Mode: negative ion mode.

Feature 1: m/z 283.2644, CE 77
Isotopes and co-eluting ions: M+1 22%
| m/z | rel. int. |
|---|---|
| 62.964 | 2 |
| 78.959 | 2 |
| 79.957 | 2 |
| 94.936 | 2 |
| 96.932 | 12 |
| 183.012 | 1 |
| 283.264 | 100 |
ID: Tentative composition C18H35O2-. Elutes at 0.6 min.

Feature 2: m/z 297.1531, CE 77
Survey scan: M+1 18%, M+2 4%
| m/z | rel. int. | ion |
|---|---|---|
| 79.957 | 22 |  |
| 93.035 | 1 | C6H5O- |
| 119.050 | 11 | C8H7O- |
| 183.012 | 15 | C8H7O3S- |
| 184.020 | 1 |  |
| 197.028 | 1 |  |
| 198.036 | 1 |  |
| 216.010 | 1 |  |
| 230.025 | 1 |  |
| 297.153 | 100 | precursor |
ID: [M-H]- of C16H26O3S; a weak lead is 4-decan-3-ylbenzenesulfonic acid, CCCCCCCC(CC)c1ccc(S(=O)(=O)O)cc1 or something close to it. Confidence 0.51. Elutes at 0.6 min.
Candidates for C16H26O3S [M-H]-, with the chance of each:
  4-decan-3-ylbenzenesulfonic acid, CCCCCCCC(CC)c1ccc(S(=O)(=O)O)cc1: 0.26
  4-decan-5-ylbenzenesulfonic acid, CCCCCC(CCCC)c1ccc(S(=O)(=O)O)cc1: 0.13
  C10-LAS, CCCCCCC(CCC)c1ccc(S(=O)(=O)O)cc1: 0.10
  4-decan-2-ylbenzenesulfonic acid, CCCCCCCCC(C)c1ccc(S(=O)(=O)O)cc1: 0.09
  not listed: 0.42

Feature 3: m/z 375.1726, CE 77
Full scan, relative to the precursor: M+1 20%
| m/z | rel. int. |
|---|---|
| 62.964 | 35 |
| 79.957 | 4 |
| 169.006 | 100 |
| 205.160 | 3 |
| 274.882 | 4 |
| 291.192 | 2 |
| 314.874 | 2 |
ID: Ranked ion formulas (unconfirmed): C21H28O4P- (score 0.48, explains 56%). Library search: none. Elutes at 0.6 min.

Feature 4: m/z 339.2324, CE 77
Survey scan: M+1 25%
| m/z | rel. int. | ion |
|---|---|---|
| 163.113 | 100 | C11H15O- (*c1cc(C)cc(C(C)(C)C)c1O) |
| 339.232 | 79 | precursor |
ID: Likely 2,2`-Methylenebis(6-tert-butyl-p-cresol), Cc1cc(Cc2cc(C)cc(C(C)(C)C)c2O)c(O)c(C(C)(C)C)c1 (C23H32O2, [M-H]-). Likely class: Benzene and substituted derivatives. Confidence 0.88. Elutes at 0.6 min.
Candidates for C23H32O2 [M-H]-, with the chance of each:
  2,2`-Methylenebis(6-tert-butyl-p-cresol), Cc1cc(Cc2cc(C)cc(C(C)(C)C)c2O)c(O)c(C(C)(C)C)c1: 0.88
  not listed: 0.12

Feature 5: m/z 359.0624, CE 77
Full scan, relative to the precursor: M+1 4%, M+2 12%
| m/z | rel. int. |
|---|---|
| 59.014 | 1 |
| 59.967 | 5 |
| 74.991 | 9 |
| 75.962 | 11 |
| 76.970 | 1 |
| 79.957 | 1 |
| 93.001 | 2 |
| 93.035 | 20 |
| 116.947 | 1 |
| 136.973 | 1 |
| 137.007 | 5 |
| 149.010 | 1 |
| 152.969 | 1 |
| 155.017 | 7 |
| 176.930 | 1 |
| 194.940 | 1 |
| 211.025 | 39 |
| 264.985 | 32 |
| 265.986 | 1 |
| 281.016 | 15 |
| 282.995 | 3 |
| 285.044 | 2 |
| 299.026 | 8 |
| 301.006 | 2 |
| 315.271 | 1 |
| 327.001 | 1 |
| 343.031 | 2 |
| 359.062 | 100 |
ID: Precursor loses C6H6 to 281.016. Fragments with one fitting formula: 93.035 C6H5O-. Possible markers: 93.035 (phenolate). No formula scored well. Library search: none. Elutes at 0.6 min.

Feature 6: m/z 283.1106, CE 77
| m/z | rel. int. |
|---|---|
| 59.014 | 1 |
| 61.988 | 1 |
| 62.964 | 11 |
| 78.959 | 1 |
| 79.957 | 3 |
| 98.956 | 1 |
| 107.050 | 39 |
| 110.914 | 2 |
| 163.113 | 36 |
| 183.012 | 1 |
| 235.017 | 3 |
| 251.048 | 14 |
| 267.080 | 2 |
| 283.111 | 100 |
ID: Fragments with one fitting formula: 163.113 C11H15O-, 107.050 C7H7O-. No formula scored well. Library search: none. The spectrum may be mixed. Elutes at 0.6 min.

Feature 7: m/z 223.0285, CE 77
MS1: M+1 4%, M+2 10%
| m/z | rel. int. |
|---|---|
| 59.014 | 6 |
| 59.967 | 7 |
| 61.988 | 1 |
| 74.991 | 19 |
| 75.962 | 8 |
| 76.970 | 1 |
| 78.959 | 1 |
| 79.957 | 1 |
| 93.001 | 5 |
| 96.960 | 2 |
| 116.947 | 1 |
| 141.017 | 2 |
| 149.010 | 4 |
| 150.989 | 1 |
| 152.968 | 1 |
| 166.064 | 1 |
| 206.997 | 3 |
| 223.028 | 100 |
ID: Ranked ion formulas (unconfirmed): C7H11O6S- (score 0.83, explains 78%). The first would be C7H12O6S as [M-H]-. Under C7H11O6S-: main product ions: 206.997 C6H7O6S-, 149.010 C4H5O6-, 96.960 HO4S-, 93.001 C2H5O2S-, 74.991 C2H3OS-, 59.014 C2H3O2-. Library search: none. Elutes at 0.6 min.

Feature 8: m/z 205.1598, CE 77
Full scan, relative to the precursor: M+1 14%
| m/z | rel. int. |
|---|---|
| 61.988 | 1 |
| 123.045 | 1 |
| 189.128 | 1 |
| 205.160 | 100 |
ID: The ion is C14H21O-. Elutes at 0.6 min.

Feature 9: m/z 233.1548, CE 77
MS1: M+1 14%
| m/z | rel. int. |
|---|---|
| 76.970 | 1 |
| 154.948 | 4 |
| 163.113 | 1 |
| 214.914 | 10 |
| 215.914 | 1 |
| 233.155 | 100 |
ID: Likely inorganic or metal-containing ion. Confidence 0.80. Elutes at 0.6 min.

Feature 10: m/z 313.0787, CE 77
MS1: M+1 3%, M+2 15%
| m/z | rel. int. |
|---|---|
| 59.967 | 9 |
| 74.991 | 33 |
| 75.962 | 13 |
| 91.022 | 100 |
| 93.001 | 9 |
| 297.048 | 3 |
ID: Ranked ion formulas (unconfirmed): C11H21O6S2- (score 0.77, explains 100%). The first would be C11H22O6S2 as [M-H]-. Under C11H21O6S2-: fragments: 93.001 C2H5O2S-, 91.022 C3H7OS-, 74.991 C2H3OS-. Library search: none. Elutes at 0.6 min.

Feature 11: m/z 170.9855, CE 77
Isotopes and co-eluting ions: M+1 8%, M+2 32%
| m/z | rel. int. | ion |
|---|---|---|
| 126.996 | 100 | C6H4ClO- (loss of CO2) |
| 170.986 | 71 | precursor |
ID: Ion C7H4ClO3-, likely [M-H]- of C7H5ClO3; structure open. Likely class: Benzene and substituted derivatives. This scan alone may not settle the call. Confidence 0.93. Elutes at 0.6 min.
Candidates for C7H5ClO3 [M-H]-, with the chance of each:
  5-chlorosalicylic acid, O=C(O)c1cc(Cl)ccc1O: 0.27
  4-Chlorosalicylic acid, O=C(O)c1ccc(Cl)cc1O: 0.05
  3-chloro-2-hydroxybenzoic acid, O=C(O)c1cccc(Cl)c1O: 0.05
  not listed: 0.63

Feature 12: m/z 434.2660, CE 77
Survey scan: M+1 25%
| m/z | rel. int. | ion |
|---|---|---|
| 59.014 | 10 | C2H3O2- |
| 374.245 | 100 | C21H32N3O3- (loss of C2H4O2) |
| 375.248 | 2 |  |
ID: Ion C23H36N3O5-, likely [M+CH3COO]- of C21H33N3O3; structure open. Likely class: Benzene and substituted derivatives. Confidence 0.78. Elutes at 0.6 min.
Candidates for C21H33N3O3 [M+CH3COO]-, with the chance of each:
  CC(C)(C)C(=O)Nc1cc(NC(=O)C(C)(C)C)cc(NC(=O)C(C)(C)C)c1: 0.49
  N-[3,5-bis(3-methylbutanoylamino)phenyl]-3-methylbutanamide, CC(C)CC(=O)Nc1cc(NC(=O)CC(C)C)cc(NC(=O)CC(C)C)c1: 0.04
  not listed: 0.47

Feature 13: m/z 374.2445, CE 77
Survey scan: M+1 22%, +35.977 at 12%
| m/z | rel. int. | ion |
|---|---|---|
| 64.019 | 1 | C4H2N- |
| 232.109 | 1 | C12H14N3O2- |
| 289.180 | 1 | C16H23N3O2-• |
| 290.187 | 1 | C16H24N3O2- (loss of C5H8O) |
| 374.244 | 100 | precursor |
ID: [M-H]- of C21H33N3O3; best candidate, uncertain: CC(C)(C)C(=O)Nc1cc(NC(=O)C(C)(C)C)cc(NC(=O)C(C)(C)C)c1. Likely class: Benzene and substituted derivatives. Confidence 0.53. Elutes at 0.6 min.
Candidates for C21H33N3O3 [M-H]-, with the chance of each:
  CC(C)(C)C(=O)Nc1cc(NC(=O)C(C)(C)C)cc(NC(=O)C(C)(C)C)c1: 0.53
  not listed: 0.47

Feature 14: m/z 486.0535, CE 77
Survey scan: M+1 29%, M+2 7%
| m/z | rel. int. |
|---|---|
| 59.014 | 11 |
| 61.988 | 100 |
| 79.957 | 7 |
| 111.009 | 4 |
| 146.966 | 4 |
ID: Fragments with one fitting formula: 59.014 C2H3O2-. Ranked ion formulas (unconfirmed): C22H17ClN3O6S- (score 0.13, explains 70%). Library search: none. Elutes at 0.6 min.

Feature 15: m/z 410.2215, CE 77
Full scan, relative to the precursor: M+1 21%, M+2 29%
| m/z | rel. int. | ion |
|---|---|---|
| 59.014 | 57 | C2H3O2- |
| 60.077 | 17 |  |
| 61.989 | 31 |  |
| 72.046 | 50 | C3H6NO- |
| 79.957 | 28 |  |
| 337.217 | 75 | C20H32ClNO-• |
| 374.244 | 100 |  |
ID: Tentative composition C21H33ClN3O3-. This ion alone may not settle the call. Confidence 0.69. Elutes at 0.7 min.

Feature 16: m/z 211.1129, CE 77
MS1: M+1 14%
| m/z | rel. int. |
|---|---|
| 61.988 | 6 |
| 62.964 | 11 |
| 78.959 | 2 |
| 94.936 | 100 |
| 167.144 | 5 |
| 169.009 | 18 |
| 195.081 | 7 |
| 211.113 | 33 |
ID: The ion is C15H15O-. This scan alone may not settle the call. Some main peaks are unassigned, so the spectrum may be mixed. Elutes at 0.7 min.

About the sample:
Organism or sample type: Mus musculus
Acquired on: Thermo orbitrap exploris 240
Sample: time: 24 h; genotype: control (empty vector); treatment: 13C-labelled BCAA (Leu, Ile, Val) tracer; material: differentiated brown adipocytes; chromatography: HILIC; ACQUITY UPLC BEH Amide (100 × 2.1mm, 1.7um); Cell
Dataset: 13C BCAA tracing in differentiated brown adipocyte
